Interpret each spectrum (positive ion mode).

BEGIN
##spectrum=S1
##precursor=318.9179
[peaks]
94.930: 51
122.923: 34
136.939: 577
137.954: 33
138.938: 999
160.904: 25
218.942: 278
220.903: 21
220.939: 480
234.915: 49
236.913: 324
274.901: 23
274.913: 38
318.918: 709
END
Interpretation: Reads as inorganic or metal-containing ion. (p = 0.80). Eluted at 0.4 min.

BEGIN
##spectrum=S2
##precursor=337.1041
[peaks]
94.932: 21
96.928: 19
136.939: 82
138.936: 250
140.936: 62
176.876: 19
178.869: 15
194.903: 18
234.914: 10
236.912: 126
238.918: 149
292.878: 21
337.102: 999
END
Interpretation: Tentative composition C18H18NaO5+. Another ion of the same compound would help confirm this. Eluted at 0.4 min.

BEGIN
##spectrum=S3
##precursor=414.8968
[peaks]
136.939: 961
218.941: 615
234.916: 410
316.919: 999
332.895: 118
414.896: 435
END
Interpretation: Reads as inorganic or metal-containing ion. (p = 0.80). Eluted at 0.4 min.

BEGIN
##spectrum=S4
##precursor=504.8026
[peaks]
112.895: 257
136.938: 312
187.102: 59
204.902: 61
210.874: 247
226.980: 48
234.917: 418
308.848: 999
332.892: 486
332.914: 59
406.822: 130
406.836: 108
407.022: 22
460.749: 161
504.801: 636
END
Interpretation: Reads as inorganic or metal-containing ion. (p = 0.80). Eluted at 0.4 min.

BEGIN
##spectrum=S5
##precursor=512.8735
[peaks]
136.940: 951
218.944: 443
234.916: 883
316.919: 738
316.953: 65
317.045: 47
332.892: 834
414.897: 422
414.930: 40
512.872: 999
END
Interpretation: Reads as inorganic or metal-containing ion. (p = 0.80). Eluted at 0.4 min.

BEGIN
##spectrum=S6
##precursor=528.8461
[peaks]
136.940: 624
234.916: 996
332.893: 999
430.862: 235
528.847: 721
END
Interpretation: Reads as inorganic or metal-containing ion. (p = 0.80). Eluted at 0.4 min.

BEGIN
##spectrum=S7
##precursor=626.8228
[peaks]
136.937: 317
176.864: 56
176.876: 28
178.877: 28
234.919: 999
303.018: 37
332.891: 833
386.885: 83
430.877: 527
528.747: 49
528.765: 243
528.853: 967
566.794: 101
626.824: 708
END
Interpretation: Reads as inorganic or metal-containing ion. (p = 0.80). Eluted at 0.4 min.

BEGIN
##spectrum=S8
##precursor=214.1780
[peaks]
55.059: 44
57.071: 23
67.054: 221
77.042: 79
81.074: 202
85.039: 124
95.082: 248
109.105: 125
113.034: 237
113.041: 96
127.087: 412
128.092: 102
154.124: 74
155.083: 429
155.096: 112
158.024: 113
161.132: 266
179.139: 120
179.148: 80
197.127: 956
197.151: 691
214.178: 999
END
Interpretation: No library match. Formula: undetermined. Neutral losses: NH3 to 197.151. Eluted at 0.5 min.

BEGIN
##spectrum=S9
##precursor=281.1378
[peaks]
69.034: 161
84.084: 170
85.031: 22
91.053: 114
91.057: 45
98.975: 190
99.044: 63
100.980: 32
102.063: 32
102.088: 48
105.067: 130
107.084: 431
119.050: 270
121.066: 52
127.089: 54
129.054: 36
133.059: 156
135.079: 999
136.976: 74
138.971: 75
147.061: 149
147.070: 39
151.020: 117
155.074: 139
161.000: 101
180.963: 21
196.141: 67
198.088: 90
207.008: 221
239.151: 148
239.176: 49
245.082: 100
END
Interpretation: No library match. Formula: undetermined. Neutral losses: C6H10O4 to 135.079. Low-mass fragments fit 107.084 C8H11+, 99.044 C5H7O2+, 69.034 C4H5O+. Eluted at 0.5 min.

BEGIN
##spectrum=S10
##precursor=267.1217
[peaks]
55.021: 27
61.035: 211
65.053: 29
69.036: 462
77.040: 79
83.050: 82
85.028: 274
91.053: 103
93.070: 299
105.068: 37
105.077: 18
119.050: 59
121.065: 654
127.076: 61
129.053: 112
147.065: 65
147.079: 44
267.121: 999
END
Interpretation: Tentative composition C14H19O5+. A better scan would help confirm this. (p = 0.71). Eluted at 0.5 min.
Peaks: 83.050 C5H7O+ | 85.028 C4H5O2+ | 93.070 C7H9+ | 119.050 C8H7O+ | 121.065 C8H9O+ | 147.065 C6H11O4+ | 267.121 C14H19O5+ (precursor)

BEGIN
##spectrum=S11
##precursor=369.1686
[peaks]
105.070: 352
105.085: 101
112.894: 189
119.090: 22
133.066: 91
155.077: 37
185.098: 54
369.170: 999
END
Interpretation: Composition C22H25O5+; not identified further. A better scan would help confirm this. Eluted at 0.5 min.

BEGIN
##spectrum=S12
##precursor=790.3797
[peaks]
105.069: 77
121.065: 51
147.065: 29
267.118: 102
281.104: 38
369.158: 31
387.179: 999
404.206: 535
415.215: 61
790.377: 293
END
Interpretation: Tentative composition C44H56NO12+. Another ion of the same compound would help confirm this. (p = 0.65). Eluted at 0.6 min.
Peaks: 121.065 C8H9O+ | 267.118 C21H15+ | 387.179 C22H27O6+ | 404.206 C22H30NO6+ | 415.215 C17H35O11+ | 790.377 C44H56NO12+ (precursor)

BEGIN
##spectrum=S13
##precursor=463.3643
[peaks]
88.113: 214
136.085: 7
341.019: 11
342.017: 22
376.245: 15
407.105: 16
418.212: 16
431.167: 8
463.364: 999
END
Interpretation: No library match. Candidate ion formulas, none certain: C26H47N4O3+ (53% of fragment height). Low-mass fragments fit 88.113 C5H14N+. Eluted at 0.6 min.

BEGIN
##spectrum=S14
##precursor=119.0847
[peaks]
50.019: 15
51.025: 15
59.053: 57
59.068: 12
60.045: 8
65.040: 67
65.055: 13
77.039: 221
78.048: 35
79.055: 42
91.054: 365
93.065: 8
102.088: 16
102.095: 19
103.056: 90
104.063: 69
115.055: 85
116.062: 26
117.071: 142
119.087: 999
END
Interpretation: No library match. Formula: undetermined. Neutral losses: C2H4 to 91.054. Low-mass fragments fit 91.054 C7H7+, 79.055 C6H7+, 77.039 C6H5+. Eluted at 0.6 min.

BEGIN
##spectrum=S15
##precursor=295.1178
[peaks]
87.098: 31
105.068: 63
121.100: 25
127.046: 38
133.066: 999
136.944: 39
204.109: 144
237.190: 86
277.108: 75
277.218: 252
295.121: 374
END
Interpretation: Tentative composition C15H19O6+. A better scan would help confirm this. (p = 0.88). Eluted at 0.6 min.
Peaks: 133.066 C9H9O+ | 277.108 C15H17O5+ loss of H2O

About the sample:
Source given for the study: Homo sapiens
Study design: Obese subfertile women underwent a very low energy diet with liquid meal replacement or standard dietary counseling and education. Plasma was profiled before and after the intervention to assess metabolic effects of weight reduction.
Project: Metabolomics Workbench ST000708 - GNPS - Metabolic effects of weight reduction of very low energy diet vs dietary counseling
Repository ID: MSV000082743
